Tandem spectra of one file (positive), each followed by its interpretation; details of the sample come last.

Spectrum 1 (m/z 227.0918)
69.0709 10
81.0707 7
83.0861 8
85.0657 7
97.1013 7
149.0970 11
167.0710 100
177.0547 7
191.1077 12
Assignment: Tentative composition C11H15O5+. Retention time: 1186 s.
Assigned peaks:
177.0547 C10H9O3+ loss of CH6O2
167.0710 C9H11O3+ loss of C2H4O2
149.0970 C10H13O+ loss of CH2O4
97.1013 C7H13+
85.0657 C5H9O+
83.0861 C6H11+
81.0707 C6H9+
69.0709 C5H9+
Candidates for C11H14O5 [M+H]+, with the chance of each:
Papyracillic acid A, C=C1C(C)C(C)(O)OC12OC(=O)C=C2OC (0.28)
other (0.72)

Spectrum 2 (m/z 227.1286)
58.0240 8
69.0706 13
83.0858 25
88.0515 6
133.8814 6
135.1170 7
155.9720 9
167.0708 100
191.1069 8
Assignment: Tentative composition C12H19O4+. Retention time: 1186 s.
Assigned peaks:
191.1069 C12H15O2+ loss of 2 H2O
167.0708 C9H11O3+ loss of C3H8O
135.1170 C10H15+ loss of C2H4O4
83.0858 C6H11+
69.0706 C5H9+

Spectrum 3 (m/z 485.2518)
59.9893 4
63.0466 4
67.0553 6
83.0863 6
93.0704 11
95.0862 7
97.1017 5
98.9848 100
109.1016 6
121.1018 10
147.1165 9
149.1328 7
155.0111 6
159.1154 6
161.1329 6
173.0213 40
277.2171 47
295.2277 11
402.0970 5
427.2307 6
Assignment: Fragments with one fitting formula: 161.1329 C12H17+, 149.1328 C11H17+, 121.1018 C9H13+, 109.1016 C8H13+, 97.1017 C7H13+, 95.0862 C7H11+, 93.0704 C7H9+, 83.0863 C6H11+, 67.0553 C5H7+. Ranked ion formulas (unconfirmed): C26H38NaO7+ 0.20. Retention time: 1195 s.

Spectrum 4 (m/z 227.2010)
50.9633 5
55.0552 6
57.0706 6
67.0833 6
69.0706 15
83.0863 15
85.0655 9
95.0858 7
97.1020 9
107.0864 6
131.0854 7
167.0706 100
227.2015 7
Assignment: C14H27O2+; most likely C14H26O2 as [M+H]+. No structure assigned. Some main peaks are unassigned, so the spectrum may be mixed. Retention time: 1173 s.

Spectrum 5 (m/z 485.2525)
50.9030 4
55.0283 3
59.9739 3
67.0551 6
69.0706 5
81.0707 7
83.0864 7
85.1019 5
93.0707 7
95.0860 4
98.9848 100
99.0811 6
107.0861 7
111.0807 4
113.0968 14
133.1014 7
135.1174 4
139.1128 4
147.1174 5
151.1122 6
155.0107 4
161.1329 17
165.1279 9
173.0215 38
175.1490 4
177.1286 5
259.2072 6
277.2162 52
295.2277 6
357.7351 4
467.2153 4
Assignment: Fragments with one fitting formula: 161.1329 C12H17+, 133.1014 C10H13+, 113.0968 C7H13O+, 107.0861 C8H11+, 99.0811 C6H11O+, 93.0707 C7H9+, 85.1019 C6H13+, 83.0864 C6H11+, 81.0707 C6H9+, 67.0551 C5H7+. Ranked ion formulas (unconfirmed): C21H42O10P+ 0.26. Retention time: 1125 s.

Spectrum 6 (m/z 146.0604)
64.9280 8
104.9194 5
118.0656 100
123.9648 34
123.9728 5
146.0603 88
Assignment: Composition C9H8NO+; not identified further. A better scan would help confirm this. Retention time: 1149 s.
Assigned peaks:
146.0603 C9H8NO+ precursor
118.0656 C8H8N+ loss of CO

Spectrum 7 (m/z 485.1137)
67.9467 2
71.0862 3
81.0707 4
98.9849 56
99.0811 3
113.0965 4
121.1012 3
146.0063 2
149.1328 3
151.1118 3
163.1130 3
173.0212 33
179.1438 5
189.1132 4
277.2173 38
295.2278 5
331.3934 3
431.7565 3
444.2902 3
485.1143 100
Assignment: Tentative composition C23H21F3N2NaO3S+. This ion alone may not settle the call. Retention time: 1152 s.
Assigned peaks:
485.1143 C23H21F3N2NaO3S+ precursor
179.1438 C12H19O+
151.1118 C10H15O+
149.1328 C11H17+
121.1012 C9H13+
113.0965 C7H13O+
99.0811 C6H11O+
81.0707 C6H9+
71.0862 C5H11+

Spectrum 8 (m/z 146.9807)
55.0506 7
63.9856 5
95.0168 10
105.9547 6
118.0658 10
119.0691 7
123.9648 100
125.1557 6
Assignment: Reads as inorganic or metal-containing ion. Retention time: 1162 s.

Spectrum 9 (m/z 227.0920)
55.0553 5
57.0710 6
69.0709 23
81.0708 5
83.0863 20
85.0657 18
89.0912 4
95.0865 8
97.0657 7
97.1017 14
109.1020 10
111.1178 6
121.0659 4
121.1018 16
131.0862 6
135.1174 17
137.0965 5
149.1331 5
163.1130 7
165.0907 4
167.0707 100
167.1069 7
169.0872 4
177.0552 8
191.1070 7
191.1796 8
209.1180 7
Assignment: C11H15O5+; most likely C11H14O5 as [M+H]+. No structure assigned. Retention time: 1136 s.
Assigned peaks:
177.0552 C10H9O3+ loss of CH6O2
169.0872 C9H13O3+ loss of C2H2O2
167.0707 C9H11O3+ loss of C2H4O2
137.0965 C9H13O+ loss of C2H2O4
131.0862 C10H11+ loss of CH4O5
121.1018 C9H13+
121.0659 C8H9O+
111.1178 C8H15+
109.1020 C8H13+
97.1017 C7H13+
97.0657 C6H9O+
95.0865 C7H11+
85.0657 C5H9O+
83.0863 C6H11+
81.0708 C6H9+
69.0709 C5H9+
57.0710 C4H9+
55.0553 C4H7+

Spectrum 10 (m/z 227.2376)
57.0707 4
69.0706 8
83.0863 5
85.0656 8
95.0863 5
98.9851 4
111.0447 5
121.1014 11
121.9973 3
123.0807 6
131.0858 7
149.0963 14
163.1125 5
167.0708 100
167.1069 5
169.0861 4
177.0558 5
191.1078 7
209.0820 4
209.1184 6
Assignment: Tentative composition C15H31O+. Some main peaks are unassigned, so the spectrum may be mixed. Retention time: 1123 s.

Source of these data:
Organism: Mus musculus
Acquired on: Q-Exactive
Study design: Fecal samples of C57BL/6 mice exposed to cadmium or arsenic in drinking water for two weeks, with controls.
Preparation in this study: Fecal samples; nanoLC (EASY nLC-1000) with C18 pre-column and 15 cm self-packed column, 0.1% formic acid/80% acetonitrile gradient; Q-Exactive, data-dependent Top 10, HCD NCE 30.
This injection: medium: drinking water; time: 2 weeks exposure; method: nanoLC Q-Exactive positive DDA; strain: C57BL/6; material: feces
Dataset: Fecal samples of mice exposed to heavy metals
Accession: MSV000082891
